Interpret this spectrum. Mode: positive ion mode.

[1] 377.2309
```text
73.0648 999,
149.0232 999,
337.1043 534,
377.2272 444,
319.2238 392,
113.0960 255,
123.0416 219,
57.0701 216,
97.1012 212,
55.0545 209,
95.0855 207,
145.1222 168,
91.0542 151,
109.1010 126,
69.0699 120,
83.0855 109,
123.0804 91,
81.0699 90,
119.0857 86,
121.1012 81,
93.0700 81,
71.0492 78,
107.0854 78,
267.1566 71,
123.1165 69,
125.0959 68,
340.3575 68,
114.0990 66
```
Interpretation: Best ion formula, uncertain: C20H34NaO5+. This scan alone may not settle the call. (p = 0.71). Retention 6.3 min.
Peak formulas, by exact mass: m/z 377.2272 C20H34NaO5+ precursor; m/z 319.2238 C18H32NaO3+ (loss of C2H2O2); m/z 267.1566 C13H24NaO4+; m/z 149.0232 C8H5O3+; m/z 145.1222 C8H17O2+; m/z 125.0959 C8H13O+; m/z 123.1165 C9H15+; m/z 123.0804 C8H11O+; m/z 123.0416 C5H8NaO2+; m/z 121.1012 C9H13+; m/z 119.0857 C9H11+; m/z 113.0960 C7H13O+; m/z 109.1010 C8H13+; m/z 107.0854 C8H11+; m/z 97.1012 C7H13+; m/z 95.0855 C7H11+; m/z 93.0700 C7H9+; m/z 91.0542 C7H7+; m/z 83.0855 C6H11+; m/z 81.0699 C6H9+; m/z 73.0648 C4H9O+; m/z 71.0492 C4H7O+; m/z 69.0699 C5H9+; m/z 57.0701 C4H9+; m/z 55.0545 C4H7+

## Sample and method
Source given for the study: built environment
MS platform: Q Exactive
Preparation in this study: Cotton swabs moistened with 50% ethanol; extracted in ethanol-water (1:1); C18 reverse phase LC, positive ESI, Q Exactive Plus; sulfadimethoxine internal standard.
Material: cloth surface swab
Extract: 50% ethanol
Surface location: floor_office
Setting: research building
Method: C18 positive ESI Q Exactive Plus
Study: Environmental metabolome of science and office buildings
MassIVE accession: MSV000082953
